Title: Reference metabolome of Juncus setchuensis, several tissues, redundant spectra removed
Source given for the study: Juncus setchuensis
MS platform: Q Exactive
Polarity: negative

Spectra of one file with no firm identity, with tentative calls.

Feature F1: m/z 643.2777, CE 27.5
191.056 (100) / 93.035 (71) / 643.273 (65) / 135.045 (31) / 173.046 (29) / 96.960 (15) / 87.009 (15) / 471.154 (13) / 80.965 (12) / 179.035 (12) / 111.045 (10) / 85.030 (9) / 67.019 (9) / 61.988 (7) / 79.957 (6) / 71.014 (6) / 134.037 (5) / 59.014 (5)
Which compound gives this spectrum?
Low-mass fragments fit 111.045 C6H7O2-, 93.035 C6H5O-, 87.009 C3H3O3-.

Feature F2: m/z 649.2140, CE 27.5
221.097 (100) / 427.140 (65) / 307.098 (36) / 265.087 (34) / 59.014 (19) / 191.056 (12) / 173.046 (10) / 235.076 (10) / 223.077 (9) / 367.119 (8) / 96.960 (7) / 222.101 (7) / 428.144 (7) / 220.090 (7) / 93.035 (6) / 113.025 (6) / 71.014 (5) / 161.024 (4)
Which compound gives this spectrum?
Main product ions: 427.140 C23H23O8-, 221.097 C16H13O-. Best ion formula, uncertain: C31H37O15-. Estimated probability 0.61.

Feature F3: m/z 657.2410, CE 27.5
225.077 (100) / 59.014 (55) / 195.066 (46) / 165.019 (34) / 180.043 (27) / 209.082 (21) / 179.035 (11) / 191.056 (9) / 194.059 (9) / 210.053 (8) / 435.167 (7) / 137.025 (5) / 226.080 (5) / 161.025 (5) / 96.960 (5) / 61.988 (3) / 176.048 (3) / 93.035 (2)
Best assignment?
Main product ions: 225.077 C11H13O5-, 209.082 C11H13O4-, 195.066 C10H11O4-, 179.035 C9H7O4-, 165.019 C8H5O4-, 59.014 C2H3O2-. [M+CH3COO]- of C28H38O14; a weak lead is COc1cc(C=CCO)cc(OC)c1OC(CO)C(O)c1cc(OC)c(OC2OC(CO)C(O)C(O)C2O)c(OC)c1 or something close to it. Estimated probability 0.52.
Chance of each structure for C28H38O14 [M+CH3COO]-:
COc1cc(C=CCO)cc(OC)c1OC(CO)C(O)c1cc(OC)c(OC2OC(CO)C(O)C(O)C2O)c(OC)c1: 0.20
something else: 0.80

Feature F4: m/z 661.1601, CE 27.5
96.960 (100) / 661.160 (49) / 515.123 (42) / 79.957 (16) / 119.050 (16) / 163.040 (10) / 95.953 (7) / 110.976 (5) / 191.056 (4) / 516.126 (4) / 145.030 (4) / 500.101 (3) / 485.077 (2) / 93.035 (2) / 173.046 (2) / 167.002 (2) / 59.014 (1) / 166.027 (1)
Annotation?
Ranked ion formulas (unconfirmed): C31H33O14S- (95% of fragment height).

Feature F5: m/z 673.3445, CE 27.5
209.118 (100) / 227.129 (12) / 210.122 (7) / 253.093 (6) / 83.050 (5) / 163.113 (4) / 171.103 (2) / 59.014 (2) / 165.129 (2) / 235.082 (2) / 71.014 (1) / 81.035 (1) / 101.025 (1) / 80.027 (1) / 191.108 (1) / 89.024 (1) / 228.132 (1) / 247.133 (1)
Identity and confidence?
Peaks explained: 227.129 C12H19O4-, 209.118 C12H17O3-. Probably MGDG 24:4;O4, C33H54O14, as [M-H]-. Estimated probability 0.75.

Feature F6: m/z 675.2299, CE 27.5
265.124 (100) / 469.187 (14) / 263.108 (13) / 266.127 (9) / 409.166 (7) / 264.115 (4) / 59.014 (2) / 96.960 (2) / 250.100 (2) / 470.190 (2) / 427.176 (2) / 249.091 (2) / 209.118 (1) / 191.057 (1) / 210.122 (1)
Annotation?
Fragments: 469.187 C26H29O8-, 265.124 C18H17O2-, 263.108 C18H15O2-. Best ion formula, uncertain: C33H39O15-. Estimated probability 0.80.

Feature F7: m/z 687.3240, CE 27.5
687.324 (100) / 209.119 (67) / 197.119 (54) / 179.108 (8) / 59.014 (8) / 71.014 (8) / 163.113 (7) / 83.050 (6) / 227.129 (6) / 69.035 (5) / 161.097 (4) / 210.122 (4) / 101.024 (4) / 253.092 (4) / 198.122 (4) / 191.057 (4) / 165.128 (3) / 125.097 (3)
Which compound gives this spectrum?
Fragments: 209.119 C12H17O3-, 197.119 C11H17O3-. Ion C33H51O15-, likely [M-H]- of C33H52O15; structure open. Estimated probability 0.86.

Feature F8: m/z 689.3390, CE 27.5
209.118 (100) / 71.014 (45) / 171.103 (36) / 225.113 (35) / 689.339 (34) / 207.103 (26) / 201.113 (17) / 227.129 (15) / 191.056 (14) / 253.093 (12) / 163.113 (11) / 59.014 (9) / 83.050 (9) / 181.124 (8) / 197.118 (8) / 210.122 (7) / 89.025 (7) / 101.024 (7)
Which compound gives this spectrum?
Best ion formula, uncertain: C33H53O15-. Estimated probability 0.81.

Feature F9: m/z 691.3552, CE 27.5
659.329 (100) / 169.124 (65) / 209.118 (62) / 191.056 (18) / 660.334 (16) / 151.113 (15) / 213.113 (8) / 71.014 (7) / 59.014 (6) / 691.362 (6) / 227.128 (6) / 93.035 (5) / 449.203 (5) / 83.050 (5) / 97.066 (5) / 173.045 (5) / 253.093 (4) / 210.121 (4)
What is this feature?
Mass differences fit CH4O to 659.329. A weak lead: MGDG 24:3;O5, C33H56O15, [M-H]-. Estimated probability 0.56.

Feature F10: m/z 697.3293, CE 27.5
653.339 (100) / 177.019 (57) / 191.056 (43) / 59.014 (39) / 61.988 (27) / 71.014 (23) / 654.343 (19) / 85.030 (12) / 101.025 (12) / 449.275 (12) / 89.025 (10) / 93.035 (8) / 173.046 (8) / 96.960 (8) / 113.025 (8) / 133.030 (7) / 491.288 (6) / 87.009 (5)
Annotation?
Mass differences fit CO2 to 653.339. Fragment formulas: 653.339 C30H53O15-, 191.056 C7H11O6-, 177.019 C9H5O4-, 59.014 C2H3O2-. Best ion formula, uncertain: C31H53O17-. Estimated probability 0.78.

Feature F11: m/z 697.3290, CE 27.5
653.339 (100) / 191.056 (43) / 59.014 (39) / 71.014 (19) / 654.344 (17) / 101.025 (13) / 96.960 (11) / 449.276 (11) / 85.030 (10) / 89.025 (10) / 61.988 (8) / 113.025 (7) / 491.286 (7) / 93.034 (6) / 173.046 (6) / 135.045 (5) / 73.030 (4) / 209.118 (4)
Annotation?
Mass differences fit CO2 to 653.339. Main product ions: 653.339 C30H53O15-, 191.056 C7H11O6-, 59.014 C2H3O2-. Ion C31H53O17-, likely [M-H]- of C31H54O17; structure open. Estimated probability 0.77.

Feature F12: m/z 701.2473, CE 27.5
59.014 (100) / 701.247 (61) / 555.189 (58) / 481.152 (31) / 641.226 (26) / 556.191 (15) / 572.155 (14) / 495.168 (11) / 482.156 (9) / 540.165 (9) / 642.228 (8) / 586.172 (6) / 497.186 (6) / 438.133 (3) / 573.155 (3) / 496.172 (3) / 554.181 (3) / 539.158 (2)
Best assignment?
Mass differences fit C2H4O2 to 641.226, C6H10O4 to 555.189. Low-mass fragments fit 59.014 C2H3O2-.

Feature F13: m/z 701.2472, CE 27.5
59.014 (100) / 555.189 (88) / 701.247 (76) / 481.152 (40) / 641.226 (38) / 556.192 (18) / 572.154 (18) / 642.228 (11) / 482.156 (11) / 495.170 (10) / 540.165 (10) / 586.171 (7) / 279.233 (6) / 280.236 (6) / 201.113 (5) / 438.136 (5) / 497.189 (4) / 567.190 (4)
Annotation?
Mass differences fit C2H4O2 to 641.226, C6H10O4 to 555.189. Low-mass fragments fit 59.014 C2H3O2-.

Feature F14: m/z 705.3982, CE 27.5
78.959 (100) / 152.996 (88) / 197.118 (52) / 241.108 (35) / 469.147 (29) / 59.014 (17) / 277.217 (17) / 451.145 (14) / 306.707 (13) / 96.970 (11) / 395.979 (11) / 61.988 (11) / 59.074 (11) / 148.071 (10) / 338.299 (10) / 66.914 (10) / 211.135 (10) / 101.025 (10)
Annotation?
Assigned ions: 152.996 C3H6O5P-, 78.959 O3P-. Best ion formula, uncertain: C35H62O12P-. Estimated probability 0.58.

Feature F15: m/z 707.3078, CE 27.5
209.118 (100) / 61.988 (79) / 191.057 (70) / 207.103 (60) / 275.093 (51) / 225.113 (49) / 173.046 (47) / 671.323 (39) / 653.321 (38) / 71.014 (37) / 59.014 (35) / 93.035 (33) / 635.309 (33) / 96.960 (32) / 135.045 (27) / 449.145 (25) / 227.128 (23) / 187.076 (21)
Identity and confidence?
Low-mass fragments fit 173.046 C7H9O5-, 71.014 C3H3O2-, 59.014 C2H3O2-.
